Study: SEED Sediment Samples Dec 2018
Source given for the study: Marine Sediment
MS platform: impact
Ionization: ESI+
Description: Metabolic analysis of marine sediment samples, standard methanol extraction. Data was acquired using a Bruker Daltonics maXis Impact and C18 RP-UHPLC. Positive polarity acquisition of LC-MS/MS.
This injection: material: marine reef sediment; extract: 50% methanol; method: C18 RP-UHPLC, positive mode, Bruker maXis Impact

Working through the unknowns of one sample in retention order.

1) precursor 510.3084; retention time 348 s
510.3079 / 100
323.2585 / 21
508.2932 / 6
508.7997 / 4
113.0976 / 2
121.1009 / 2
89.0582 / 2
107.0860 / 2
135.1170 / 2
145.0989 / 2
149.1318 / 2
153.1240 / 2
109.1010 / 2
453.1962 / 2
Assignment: Fragments with one fitting formula: 149.1318 C11H17+, 135.1170 C10H15+, 121.1009 C9H13+, 109.1010 C8H13+, 107.0860 C8H11+.

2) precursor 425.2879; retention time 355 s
425.2882 / 100 (C22H42NaO6+ precursor)
215.0890 / 51 (C8H16NaO5+)
217.1056 / 8
171.0641 / 6 (C8H11O4+)
216.0915 / 5
173.0787 / 3 (C6H14NaO4+)
423.2712 / 2
105.0343 / 1
137.1304 / 1
365.2692 / 1
Assignment: Ion C22H42NaO6+, likely [M+Na]+ of C22H42O6; structure open. (p = 0.75)

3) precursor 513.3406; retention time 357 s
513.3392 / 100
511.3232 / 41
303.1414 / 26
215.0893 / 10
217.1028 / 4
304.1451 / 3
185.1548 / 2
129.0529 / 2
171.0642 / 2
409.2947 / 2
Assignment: Best ion formula, uncertain: C26H50NaO8+.

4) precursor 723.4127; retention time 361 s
723.4115 / 100 (C43H55N4O6+ precursor)
602.3616 / 31 (C41H48NO3+)
137.1324 / 26 (C10H17+)
448.2254 / 26
154.1588 / 22 (C10H20N+)
258.1857 / 20 (C17H24NO+)
302.1764 / 16 (C21H22N2+•)
449.2122 / 15 (C31H29O3+)
284.1652 / 15 (C18H22NO2+)
466.2337 / 15 (C26H32N3O5+)
603.3629 / 12
105.0334 / 11 (C7H5O+)
301.1933 / 10
300.2086 / 10 (C20H28O2+•)
601.3751 / 10 (C36H49N4O4+)
405.2183 / 9 (C25H29N2O3+)
558.3685 / 9 (C35H48N3O3+)
148.0390 / 9 (C8H6NO2+)
Assignment: Ion C43H55N4O6+, likely [M+H]+ of C43H54N4O6; structure open. (p = 0.80)

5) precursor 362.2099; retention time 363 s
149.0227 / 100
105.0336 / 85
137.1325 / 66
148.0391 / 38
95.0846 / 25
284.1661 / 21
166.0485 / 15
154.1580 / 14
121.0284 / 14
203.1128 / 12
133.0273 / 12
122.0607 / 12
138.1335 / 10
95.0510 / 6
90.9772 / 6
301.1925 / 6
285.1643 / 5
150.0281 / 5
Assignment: Fragments with one fitting formula: 137.1325 C10H17+. Formula candidates: C17H33NO5P+ (score 0.19, explains 50%).

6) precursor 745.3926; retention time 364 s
745.3948 / 100 (C43H54N4NaO6+ precursor)
335.2224 / 1
603.3338 / 1
323.2575 / 1 (C20H35O3+)
724.0842 / 1
200.9568 / 1
742.9135 / 1
Assignment: Ion C43H54N4NaO6+, likely [M+Na]+ of C43H54N4O6; structure open. This ion alone may not settle the call. (p = 0.74)

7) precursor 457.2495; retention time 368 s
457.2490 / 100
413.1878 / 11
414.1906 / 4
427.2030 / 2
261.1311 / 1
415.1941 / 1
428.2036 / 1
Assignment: Composition C29H33N2O3+; not identified further. This scan alone may not settle the call.

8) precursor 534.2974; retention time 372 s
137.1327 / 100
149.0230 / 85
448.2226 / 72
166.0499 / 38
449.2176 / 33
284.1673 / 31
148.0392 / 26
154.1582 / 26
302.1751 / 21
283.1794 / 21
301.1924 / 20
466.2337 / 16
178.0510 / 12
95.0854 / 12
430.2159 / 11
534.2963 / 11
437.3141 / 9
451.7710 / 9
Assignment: Precursor loses C5H8 to 466.2337. Fragments with one fitting formula: 154.1582 C10H20N+, 137.1327 C10H17+, 95.0854 C7H11+.

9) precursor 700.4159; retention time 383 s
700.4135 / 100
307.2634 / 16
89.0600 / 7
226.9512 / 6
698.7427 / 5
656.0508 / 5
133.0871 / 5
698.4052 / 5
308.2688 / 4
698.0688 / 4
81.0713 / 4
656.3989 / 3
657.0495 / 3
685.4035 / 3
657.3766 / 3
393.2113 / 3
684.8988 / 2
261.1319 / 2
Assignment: Fragments with one fitting formula: 89.0600 C4H9O2+.

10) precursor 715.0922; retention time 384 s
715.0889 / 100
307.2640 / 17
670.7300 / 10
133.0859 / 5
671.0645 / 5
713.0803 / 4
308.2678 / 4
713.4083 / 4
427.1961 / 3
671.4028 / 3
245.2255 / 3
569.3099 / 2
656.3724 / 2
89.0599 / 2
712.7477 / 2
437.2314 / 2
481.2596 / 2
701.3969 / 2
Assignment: Fragments with one fitting formula: 133.0859 C6H13O3+, 89.0599 C4H9O2+.

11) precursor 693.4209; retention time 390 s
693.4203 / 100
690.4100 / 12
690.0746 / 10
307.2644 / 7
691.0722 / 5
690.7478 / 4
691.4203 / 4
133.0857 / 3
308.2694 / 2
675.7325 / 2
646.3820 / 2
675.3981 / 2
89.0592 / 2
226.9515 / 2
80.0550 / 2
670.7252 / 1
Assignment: Fragments with one fitting formula: 133.0857 C6H13O3+, 89.0592 C4H9O2+.

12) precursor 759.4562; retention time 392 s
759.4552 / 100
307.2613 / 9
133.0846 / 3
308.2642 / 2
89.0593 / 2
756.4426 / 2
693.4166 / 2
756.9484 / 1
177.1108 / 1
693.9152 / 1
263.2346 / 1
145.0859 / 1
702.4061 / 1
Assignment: Fragments with one fitting formula: 145.0859 C7H13O3+, 89.0593 C4H9O2+.

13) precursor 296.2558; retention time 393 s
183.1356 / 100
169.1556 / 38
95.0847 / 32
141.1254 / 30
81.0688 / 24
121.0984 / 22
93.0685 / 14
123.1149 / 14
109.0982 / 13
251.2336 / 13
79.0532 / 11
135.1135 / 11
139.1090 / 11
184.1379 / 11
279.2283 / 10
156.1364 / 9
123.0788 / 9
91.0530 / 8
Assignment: Precursor loses CH3NO to 251.2336.

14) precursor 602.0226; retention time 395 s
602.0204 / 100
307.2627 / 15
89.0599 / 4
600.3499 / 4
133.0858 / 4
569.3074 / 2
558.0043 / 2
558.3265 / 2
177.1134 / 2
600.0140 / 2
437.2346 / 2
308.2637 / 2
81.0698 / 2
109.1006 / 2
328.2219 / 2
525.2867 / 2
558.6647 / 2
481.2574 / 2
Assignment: Fragments with one fitting formula: 133.0858 C6H13O3+, 109.1006 C8H13+, 89.0599 C4H9O2+, 81.0698 C6H9+.

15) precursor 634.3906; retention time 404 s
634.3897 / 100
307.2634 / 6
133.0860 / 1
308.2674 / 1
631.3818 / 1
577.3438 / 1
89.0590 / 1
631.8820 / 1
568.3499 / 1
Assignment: Fragments with one fitting formula: 133.0860 C6H13O3+, 89.0590 C4H9O2+.
